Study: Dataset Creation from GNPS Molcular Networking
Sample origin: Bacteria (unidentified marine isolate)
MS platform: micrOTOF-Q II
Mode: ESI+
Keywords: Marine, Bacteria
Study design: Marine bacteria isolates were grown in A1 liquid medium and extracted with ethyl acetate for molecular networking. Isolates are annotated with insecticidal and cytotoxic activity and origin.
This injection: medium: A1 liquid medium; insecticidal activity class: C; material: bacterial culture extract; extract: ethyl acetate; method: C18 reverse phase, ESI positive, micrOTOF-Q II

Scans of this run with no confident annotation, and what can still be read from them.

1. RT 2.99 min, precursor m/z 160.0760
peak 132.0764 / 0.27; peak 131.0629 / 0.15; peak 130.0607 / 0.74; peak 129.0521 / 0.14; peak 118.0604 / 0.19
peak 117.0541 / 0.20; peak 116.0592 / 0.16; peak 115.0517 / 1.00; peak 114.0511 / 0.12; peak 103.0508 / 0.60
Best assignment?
Tentative composition C10H10NO+. A better scan would help confirm this. Some main peaks are unassigned, so the spectrum may be mixed.

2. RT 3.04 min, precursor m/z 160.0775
peak 160.0780 / 0.16; peak 132.0795 / 0.23 C9H10N+; peak 131.0663 / 0.26; peak 130.0640 / 1.00 C9H8N+; peak 117.0564 / 0.20
peak 116.0545 / 0.16; peak 115.0535 / 0.56 C9H7+; peak 104.0543 / 0.14; peak 103.0513 / 0.30; peak 102.0400 / 0.23
What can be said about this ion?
Ion C10H10NO+, likely [M+H]+ of C10H9NO; structure open. Confidence 0.76.

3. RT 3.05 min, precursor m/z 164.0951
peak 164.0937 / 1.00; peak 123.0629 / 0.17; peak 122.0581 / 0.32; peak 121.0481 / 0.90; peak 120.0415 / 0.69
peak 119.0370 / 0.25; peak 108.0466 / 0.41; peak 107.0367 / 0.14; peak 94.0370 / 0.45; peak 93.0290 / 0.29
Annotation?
Tentative composition C7H10N5+. A better scan would help confirm this. Some main peaks are unassigned, so the spectrum may be mixed.

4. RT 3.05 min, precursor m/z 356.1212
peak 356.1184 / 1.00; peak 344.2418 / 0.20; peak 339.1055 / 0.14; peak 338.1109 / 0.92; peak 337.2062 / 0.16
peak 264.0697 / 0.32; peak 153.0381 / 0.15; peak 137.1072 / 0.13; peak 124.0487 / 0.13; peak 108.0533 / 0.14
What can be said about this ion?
Neutral losses: H2O to 338.1109, C8H13NO5 to 153.0381. Low-mass fragments fit 137.1072 C8H13N2+. Candidate ion formulas, none certain: C19H16F2N3O2+ (68% of fragment height). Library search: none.

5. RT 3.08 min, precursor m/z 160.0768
peak 160.0739 / 0.28 precursor; peak 143.0705 / 0.15; peak 132.0786 / 0.33 C9H10N+; peak 131.0680 / 0.18; peak 130.0637 / 1.00 C9H8N+
peak 117.0572 / 0.24; peak 116.0528 / 0.19; peak 115.0516 / 0.92; peak 103.0519 / 0.58 C8H7+; peak 102.0415 / 0.14
Best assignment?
Ion C10H10NO+, likely [M+H]+ of C10H9NO; structure open. Confidence 0.76.

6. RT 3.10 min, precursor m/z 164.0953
peak 164.0937 / 1.00 precursor; peak 123.0624 / 0.28; peak 122.0546 / 0.20; peak 121.0488 / 0.72 C5H5N4+; peak 120.0409 / 0.66
peak 119.0348 / 0.25 C5H3N4+; peak 108.0468 / 0.26; peak 107.0355 / 0.15 C4H3N4+; peak 94.0353 / 0.26; peak 93.0289 / 0.13
Identity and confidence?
Tentative composition C7H10N5+. A better scan would help confirm this. Confidence 0.71.
Possible structures for C7H9N5 [M+H]+ (probability): 6-dimethylaminopurine, CN(C)c1ncnc2nc[nH]c12: 0.33; not listed: 0.67

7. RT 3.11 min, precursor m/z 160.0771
peak 160.0750 / 0.24 precursor; peak 142.0637 / 0.09 C10H8N+; peak 132.0822 / 0.29; peak 131.0670 / 0.19; peak 130.0627 / 1.00 C9H8N+
peak 117.0559 / 0.33; peak 116.0542 / 0.14; peak 115.0531 / 0.84 C9H7+; peak 103.0520 / 0.41 C8H7+; peak 102.0425 / 0.16
Annotation?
Ion C10H10NO+, likely [M+H]+ of C10H9NO; structure open. Confidence 0.76.

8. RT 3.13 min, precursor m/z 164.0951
peak 164.0925 / 1.00 precursor; peak 123.0681 / 0.22; peak 122.0572 / 0.21; peak 121.0486 / 0.87 C5H5N4+; peak 120.0414 / 0.70
peak 119.0328 / 0.27 C5H3N4+; peak 108.0455 / 0.34; peak 107.0367 / 0.15; peak 94.0344 / 0.27; peak 93.0293 / 0.14
Identity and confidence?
Ion C7H10N5+, likely [M+H]+ of C7H9N5; structure open. A better scan would help confirm this. Confidence 0.81.
Possible structures for C7H9N5 [M+H]+ (probability): 6-dimethylaminopurine, CN(C)c1ncnc2nc[nH]c12: 0.26; not listed: 0.74

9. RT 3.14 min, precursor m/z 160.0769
peak 160.0737 / 0.16; peak 132.0794 / 0.24 C9H10N+; peak 131.0682 / 0.15; peak 130.0637 / 1.00 C9H8N+; peak 117.0541 / 0.29
peak 116.0528 / 0.11; peak 115.0539 / 0.64 C9H7+; peak 104.0558 / 0.12; peak 103.0518 / 0.38; peak 102.0437 / 0.16
Annotation?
Ion C10H10NO+, likely [M+H]+ of C10H9NO; structure open. Confidence 0.76.

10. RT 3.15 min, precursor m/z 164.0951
peak 164.0934 / 1.00 precursor; peak 123.0631 / 0.17; peak 122.0560 / 0.27; peak 121.0504 / 0.73 C5H5N4+; peak 120.0421 / 0.52
peak 119.0337 / 0.32 C5H3N4+; peak 108.0470 / 0.22; peak 107.0347 / 0.11 C4H3N4+; peak 94.0373 / 0.20; peak 93.0295 / 0.15
Identity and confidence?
Ion C7H10N5+, likely [M+H]+ of C7H9N5; structure open. A better scan would help confirm this. Confidence 0.81.
Possible structures for C7H9N5 [M+H]+ (probability): 6-dimethylaminopurine, CN(C)c1ncnc2nc[nH]c12: 0.26; not listed: 0.74

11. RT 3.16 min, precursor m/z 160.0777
peak 160.0749 / 0.24 precursor; peak 132.0787 / 0.29 C9H10N+; peak 131.0699 / 0.21; peak 130.0640 / 1.00 C9H8N+; peak 117.0565 / 0.31
peak 116.0555 / 0.18; peak 115.0532 / 0.88 C9H7+; peak 104.0583 / 0.09; peak 103.0501 / 0.46; peak 102.0424 / 0.24
What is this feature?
Ion C10H10NO+, likely [M+H]+ of C10H9NO; structure open. Confidence 0.76.

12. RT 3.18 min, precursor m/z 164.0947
peak 164.0941 / 1.00 precursor; peak 123.0643 / 0.15 C5H7N4+; peak 122.0552 / 0.30; peak 121.0491 / 0.70 C5H5N4+; peak 120.0419 / 0.53
peak 119.0337 / 0.22 C5H3N4+; peak 108.0445 / 0.22; peak 107.0328 / 0.10; peak 94.0364 / 0.27; peak 93.0265 / 0.16
What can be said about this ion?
Ion C7H10N5+, likely [M+H]+ of C7H9N5; structure open. A better scan would help confirm this. Confidence 0.83.
Possible structures for C7H9N5 [M+H]+ (probability): 6-dimethylaminopurine, CN(C)c1ncnc2nc[nH]c12: 0.26; not listed: 0.74

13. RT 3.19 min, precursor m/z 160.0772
peak 160.0744 / 0.20 precursor; peak 143.0709 / 0.12; peak 132.0786 / 0.33 C9H10N+; peak 131.0695 / 0.14; peak 130.0631 / 1.00 C9H8N+
peak 117.0558 / 0.24; peak 116.0564 / 0.18; peak 115.0538 / 0.76 C9H7+; peak 103.0517 / 0.49; peak 102.0435 / 0.13
Annotation?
Ion C10H10NO+, likely [M+H]+ of C10H9NO; structure open. Confidence 0.76.

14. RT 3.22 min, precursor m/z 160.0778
peak 160.0755 / 0.24 precursor; peak 132.0789 / 0.30 C9H10N+; peak 131.0677 / 0.15; peak 130.0631 / 1.00 C9H8N+; peak 118.0569 / 0.07
peak 117.0560 / 0.23; peak 116.0577 / 0.12; peak 115.0535 / 0.62 C9H7+; peak 103.0511 / 0.38; peak 102.0446 / 0.16
Identity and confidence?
Ion C10H10NO+, likely [M+H]+ of C10H9NO; structure open. Confidence 0.76.

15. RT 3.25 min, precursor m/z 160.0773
peak 160.0761 / 0.22 precursor; peak 143.0724 / 0.12; peak 132.0800 / 0.29 C9H10N+; peak 131.0688 / 0.19; peak 130.0632 / 1.00 C9H8N+
peak 117.0564 / 0.29; peak 116.0557 / 0.17; peak 115.0528 / 0.69 C9H7+; peak 103.0518 / 0.42; peak 102.0438 / 0.14
What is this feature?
Ion C10H10NO+, likely [M+H]+ of C10H9NO; structure open. Confidence 0.76.

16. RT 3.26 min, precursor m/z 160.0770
peak 160.0758 / 0.24 precursor; peak 143.0710 / 0.10; peak 132.0784 / 0.38 C9H10N+; peak 131.0673 / 0.15; peak 130.0638 / 1.00 C9H8N+
peak 117.0562 / 0.24; peak 116.0554 / 0.12; peak 115.0536 / 0.65 C9H7+; peak 103.0513 / 0.33; peak 102.0438 / 0.12
What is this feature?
Ion C10H10NO+, likely [M+H]+ of C10H9NO; structure open. Confidence 0.76.

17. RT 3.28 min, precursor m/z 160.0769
peak 160.0755 / 0.31 precursor; peak 143.0745 / 0.08; peak 132.0794 / 0.37 C9H10N+; peak 131.0676 / 0.17; peak 130.0634 / 1.00 C9H8N+
peak 117.0564 / 0.22; peak 116.0562 / 0.11; peak 115.0535 / 0.65 C9H7+; peak 103.0512 / 0.35; peak 102.0445 / 0.11
Identity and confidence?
Ion C10H10NO+, likely [M+H]+ of C10H9NO; structure open. Confidence 0.76.

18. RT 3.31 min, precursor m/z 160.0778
peak 160.0752 / 0.29 precursor; peak 143.0728 / 0.08; peak 132.0794 / 0.34 C9H10N+; peak 131.0678 / 0.15; peak 130.0639 / 1.00 C9H8N+
peak 117.0557 / 0.21; peak 116.0550 / 0.12; peak 115.0533 / 0.63 C9H7+; peak 103.0503 / 0.28; peak 102.0427 / 0.13
What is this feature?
Ion C10H10NO+, likely [M+H]+ of C10H9NO; structure open. Confidence 0.76.

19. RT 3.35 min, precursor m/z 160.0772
peak 160.0764 / 0.32 precursor; peak 143.0720 / 0.10; peak 132.0795 / 0.37 C9H10N+; peak 131.0680 / 0.19; peak 130.0641 / 1.00 C9H8N+
peak 117.0551 / 0.26; peak 116.0533 / 0.14; peak 115.0533 / 0.71 C9H7+; peak 103.0513 / 0.36; peak 102.0444 / 0.14
Which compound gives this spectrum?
Ion C10H10NO+, likely [M+H]+ of C10H9NO; structure open. Confidence 0.76.

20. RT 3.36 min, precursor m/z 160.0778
peak 160.0762 / 0.36 precursor; peak 143.0721 / 0.10; peak 132.0793 / 0.38 C9H10N+; peak 131.0687 / 0.19; peak 130.0639 / 1.00 C9H8N+
peak 117.0556 / 0.30; peak 116.0553 / 0.10; peak 115.0532 / 0.63 C9H7+; peak 103.0508 / 0.26; peak 102.0440 / 0.10
Best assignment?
Ion C10H10NO+, likely [M+H]+ of C10H9NO; structure open. Confidence 0.76.

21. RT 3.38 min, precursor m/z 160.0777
peak 160.0765 / 0.30 precursor; peak 143.0731 / 0.09; peak 132.0788 / 0.35 C9H10N+; peak 131.0693 / 0.18; peak 130.0639 / 1.00 C9H8N+
peak 117.0556 / 0.28; peak 116.0554 / 0.12; peak 115.0534 / 0.65 C9H7+; peak 103.0513 / 0.28; peak 102.0423 / 0.13
Identity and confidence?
Ion C10H10NO+, likely [M+H]+ of C10H9NO; structure open. Confidence 0.76.

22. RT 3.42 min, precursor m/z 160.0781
peak 160.0759 / 0.25 precursor; peak 143.0723 / 0.09; peak 132.0791 / 0.27 C9H10N+; peak 131.0675 / 0.16; peak 130.0639 / 1.00 C9H8N+
peak 117.0559 / 0.26; peak 116.0552 / 0.14; peak 115.0533 / 0.59 C9H7+; peak 103.0518 / 0.30; peak 102.0440 / 0.10
Which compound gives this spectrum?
Ion C10H10NO+, likely [M+H]+ of C10H9NO; structure open. Confidence 0.76.

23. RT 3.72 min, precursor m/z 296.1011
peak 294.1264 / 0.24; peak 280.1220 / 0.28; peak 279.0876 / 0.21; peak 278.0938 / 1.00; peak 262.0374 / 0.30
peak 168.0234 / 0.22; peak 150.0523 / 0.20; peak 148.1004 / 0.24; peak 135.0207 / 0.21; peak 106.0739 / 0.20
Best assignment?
Candidate ion formulas, none certain: C16H14N3O3+ (38% of fragment height). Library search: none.

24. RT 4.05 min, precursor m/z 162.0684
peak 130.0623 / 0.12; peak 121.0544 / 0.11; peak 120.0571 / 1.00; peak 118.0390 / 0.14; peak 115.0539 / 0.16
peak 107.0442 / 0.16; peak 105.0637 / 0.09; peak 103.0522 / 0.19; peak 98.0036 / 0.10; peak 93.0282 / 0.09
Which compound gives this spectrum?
The ion is C8H8N3O+. A better scan would help confirm this.

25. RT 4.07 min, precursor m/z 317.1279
peak 317.1278 / 0.18 precursor; peak 160.0766 / 0.18 C10H10NO+; peak 159.0676 / 0.17; peak 158.0585 / 0.24 C10H8NO+; peak 132.0806 / 0.07 C9H10N+
peak 131.0664 / 0.07; peak 130.0629 / 1.00 C9H8N+; peak 118.0629 / 0.10 C8H8N+; peak 117.0562 / 0.12; peak 115.0582 / 0.15
What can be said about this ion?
Tentative composition C20H17N2O2+. Confidence 0.61.

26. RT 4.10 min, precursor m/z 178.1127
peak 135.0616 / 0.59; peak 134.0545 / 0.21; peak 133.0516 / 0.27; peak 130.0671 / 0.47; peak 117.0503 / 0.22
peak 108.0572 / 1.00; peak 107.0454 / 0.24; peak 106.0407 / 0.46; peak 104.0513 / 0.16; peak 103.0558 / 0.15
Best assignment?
No formula scored well. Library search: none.

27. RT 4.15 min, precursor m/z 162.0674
peak 144.0585 / 0.10; peak 121.0609 / 0.15; peak 120.0547 / 1.00 C6H6N3+; peak 117.0430 / 0.04 C7H5N2+; peak 105.0640 / 0.06
peak 103.0295 / 0.09; peak 94.0463 / 0.04; peak 93.0405 / 0.10; peak 91.0458 / 0.03; peak 89.0292 / 0.03
Best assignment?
Ion C8H8N3O+, likely [M+H]+ of C8H7N3O; structure open. A better scan would help confirm this. Confidence 0.83.

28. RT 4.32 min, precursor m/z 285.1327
peak 285.1366 / 1.00 precursor; peak 283.0905 / 0.10; peak 268.1088 / 0.22 C15H14N3O2+; peak 120.0832 / 0.19; peak 110.0698 / 0.24 C5H8N3+
peak 109.0733 / 0.06; peak 104.0495 / 0.06 C7H6N+; peak 103.0520 / 0.18 C8H7+; peak 95.0625 / 0.10; peak 93.0446 / 0.13 C5H5N2+
What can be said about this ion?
Tentative composition C15H17N4O2+. Class: Carboxylic acids and derivatives. A better scan would help confirm this. Confidence 0.82.
Possible structures (probability): Phe-his, NC(Cc1ccccc1)C(=O)NC(Cc1cnc[nH]1)C(=O)O as [M+H-H2O]+: 0.24; CYCLO(-HIS-PHE), O=C1NC(Cc2cnc[nH]2)C(=O)NC1Cc1ccccc1 as [M+H]+: 0.23; not listed: 0.53

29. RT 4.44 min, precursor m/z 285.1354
peak 285.1347 / 1.00 precursor; peak 268.1160 / 0.08; peak 258.1382 / 0.05; peak 130.0667 / 0.13; peak 123.0709 / 0.07
peak 120.0817 / 0.18 C8H10N+; peak 111.0580 / 0.06; peak 110.0689 / 0.50 C5H8N3+; peak 95.0499 / 0.06 C6H7O+; peak 93.0385 / 0.10
Which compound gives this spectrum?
Tentative composition C15H17N4O2+. Class: Carboxylic acids and derivatives. Confidence 0.86.
Possible structures (probability): Phe-his, NC(Cc1ccccc1)C(=O)NC(Cc1cnc[nH]1)C(=O)O as [M+H-H2O]+: 0.30; CYCLO(-HIS-PHE), O=C1NC(Cc2cnc[nH]2)C(=O)NC1Cc1ccccc1 as [M+H]+: 0.30; not listed: 0.40

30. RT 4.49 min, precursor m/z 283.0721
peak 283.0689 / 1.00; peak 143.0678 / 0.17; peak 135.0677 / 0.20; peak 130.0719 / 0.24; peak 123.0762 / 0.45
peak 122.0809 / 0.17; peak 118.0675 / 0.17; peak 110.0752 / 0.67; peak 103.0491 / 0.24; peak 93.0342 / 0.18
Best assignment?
Tentative composition C11H15N4OS2+. A better scan would help confirm this. Some main peaks are unassigned, so the spectrum may be mixed.

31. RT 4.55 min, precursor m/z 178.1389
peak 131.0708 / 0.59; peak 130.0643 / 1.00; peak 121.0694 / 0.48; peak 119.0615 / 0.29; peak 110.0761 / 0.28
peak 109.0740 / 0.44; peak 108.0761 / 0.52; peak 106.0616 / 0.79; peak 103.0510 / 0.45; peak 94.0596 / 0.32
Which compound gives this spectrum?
Neutral losses: C5H8 to 110.0761. No formula scored well. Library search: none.

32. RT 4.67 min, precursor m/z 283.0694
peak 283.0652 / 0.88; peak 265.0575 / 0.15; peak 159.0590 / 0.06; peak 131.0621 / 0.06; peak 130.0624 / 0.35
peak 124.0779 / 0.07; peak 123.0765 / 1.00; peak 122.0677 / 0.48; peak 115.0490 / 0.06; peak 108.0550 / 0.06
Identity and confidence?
Tentative composition C11H15N4OS2+. A better scan would help confirm this. Some main peaks are unassigned, so the spectrum may be mixed.

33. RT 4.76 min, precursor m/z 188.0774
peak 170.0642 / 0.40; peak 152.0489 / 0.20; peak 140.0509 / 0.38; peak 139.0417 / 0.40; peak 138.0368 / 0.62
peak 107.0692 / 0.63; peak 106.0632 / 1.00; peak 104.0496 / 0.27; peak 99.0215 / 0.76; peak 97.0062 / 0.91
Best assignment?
Low-mass fragments fit 107.0692 C4H11O3+. No formula scored well. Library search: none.

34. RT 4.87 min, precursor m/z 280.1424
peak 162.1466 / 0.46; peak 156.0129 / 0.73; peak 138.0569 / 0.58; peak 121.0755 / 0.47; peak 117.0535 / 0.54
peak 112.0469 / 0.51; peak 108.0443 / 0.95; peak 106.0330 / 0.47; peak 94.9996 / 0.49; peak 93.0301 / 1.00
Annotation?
Low-mass fragments fit 162.1466 C8H20NO2+, 117.0535 C5H9O3+. No formula scored well. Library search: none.
